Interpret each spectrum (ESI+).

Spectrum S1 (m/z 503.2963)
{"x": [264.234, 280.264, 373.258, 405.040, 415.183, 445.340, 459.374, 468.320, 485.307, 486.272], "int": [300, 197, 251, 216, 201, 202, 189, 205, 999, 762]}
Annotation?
Best ion formula, uncertain: C27H44NaO7+. This scan alone may not settle the call. RT 99 s.

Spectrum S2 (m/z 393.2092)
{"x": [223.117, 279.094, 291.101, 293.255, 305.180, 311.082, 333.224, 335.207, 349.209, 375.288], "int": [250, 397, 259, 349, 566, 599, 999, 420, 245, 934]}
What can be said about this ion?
Best ion formula, uncertain: C16H34NaO9+. This ion alone may not settle the call. RT 162 s.

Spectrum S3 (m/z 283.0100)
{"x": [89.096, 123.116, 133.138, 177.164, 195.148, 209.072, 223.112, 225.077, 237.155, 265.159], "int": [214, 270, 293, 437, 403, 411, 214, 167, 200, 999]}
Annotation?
Unknown. RT 168 s.

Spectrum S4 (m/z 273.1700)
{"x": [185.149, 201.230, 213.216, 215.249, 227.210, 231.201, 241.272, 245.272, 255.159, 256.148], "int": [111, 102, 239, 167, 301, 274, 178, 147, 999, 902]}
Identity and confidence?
Best ion formula, uncertain: C14H25O5+. RT 175 s.

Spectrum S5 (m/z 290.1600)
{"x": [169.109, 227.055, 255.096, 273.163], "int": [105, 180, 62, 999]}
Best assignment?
The ion is C13H24NO6+. This scan alone may not settle the call. Some main peaks are unassigned, so the spectrum may be mixed. RT 196 s.

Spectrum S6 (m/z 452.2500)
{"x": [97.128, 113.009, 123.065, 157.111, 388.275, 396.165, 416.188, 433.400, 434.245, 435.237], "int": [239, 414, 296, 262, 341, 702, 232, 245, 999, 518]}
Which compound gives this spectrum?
Unknown. RT 220 s.

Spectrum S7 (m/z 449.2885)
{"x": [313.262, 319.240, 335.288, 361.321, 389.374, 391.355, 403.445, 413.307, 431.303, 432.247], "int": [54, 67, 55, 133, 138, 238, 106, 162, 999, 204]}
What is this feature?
The ion is C24H42NaO6+. This ion alone may not settle the call. RT 379 s.

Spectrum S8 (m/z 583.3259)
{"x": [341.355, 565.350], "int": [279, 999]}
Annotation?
Best ion formula, uncertain: C32H48NaO8+. This scan alone may not settle the call. Some main peaks are unassigned, so the spectrum may be mixed. RT 447 s.

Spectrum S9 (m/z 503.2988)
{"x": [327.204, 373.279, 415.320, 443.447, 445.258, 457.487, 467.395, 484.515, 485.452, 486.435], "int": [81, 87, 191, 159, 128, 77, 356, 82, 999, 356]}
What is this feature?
Best ion formula, uncertain: C29H43O7+. This scan alone may not settle the call. RT 596 s.

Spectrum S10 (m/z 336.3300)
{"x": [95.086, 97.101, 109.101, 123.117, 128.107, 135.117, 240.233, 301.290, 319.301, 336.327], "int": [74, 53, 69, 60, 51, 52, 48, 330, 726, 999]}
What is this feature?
Small ions: 135.117 C10H15+, 128.107 C7H14NO+, 123.117 C9H15+, 109.101 C8H13+, 97.101 C7H13+, 95.086 C7H11+. RT 726 s.

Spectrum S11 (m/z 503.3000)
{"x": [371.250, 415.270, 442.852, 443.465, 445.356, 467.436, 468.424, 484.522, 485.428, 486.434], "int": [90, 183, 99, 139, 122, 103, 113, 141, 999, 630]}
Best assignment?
Best ion formula, uncertain: C27H44NaO7+. This scan alone may not settle the call. RT 745 s.

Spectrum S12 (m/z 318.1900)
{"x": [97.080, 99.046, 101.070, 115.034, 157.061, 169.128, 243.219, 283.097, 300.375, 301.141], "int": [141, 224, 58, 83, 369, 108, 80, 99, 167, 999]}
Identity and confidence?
The ion is C15H28NO6+. This scan alone may not settle the call. Some main peaks are unassigned, so the spectrum may be mixed. RT 944 s.

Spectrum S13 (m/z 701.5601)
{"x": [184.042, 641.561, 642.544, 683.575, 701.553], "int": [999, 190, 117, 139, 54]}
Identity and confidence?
The ion is C39H78N2O6P+. This scan alone may not settle the call. RT 1009 s.

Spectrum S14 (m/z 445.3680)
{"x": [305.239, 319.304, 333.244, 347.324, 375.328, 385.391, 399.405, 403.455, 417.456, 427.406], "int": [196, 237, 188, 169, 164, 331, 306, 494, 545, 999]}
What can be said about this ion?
The ion is C29H49O3+. This scan alone may not settle the call. Some main peaks are unassigned, so the spectrum may be mixed. RT 1110 s.

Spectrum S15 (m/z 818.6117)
{"x": [146.982, 184.074, 635.503], "int": [102, 999, 229], "ion": ["", "C5H15NO4P+", ""]}
Best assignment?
C48H85NO7P+; most likely C48H84NO7P as [M+H]+. No structure assigned. RT 1184 s.

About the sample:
Organism or sample type: Homo sapiens
Mass spectrometer: LTQ Velos ETD
Clinical group: reference population, no known metabolic disease
Material: blood plasma
Method: LC-MS/MS lipidomics positive mode
Project: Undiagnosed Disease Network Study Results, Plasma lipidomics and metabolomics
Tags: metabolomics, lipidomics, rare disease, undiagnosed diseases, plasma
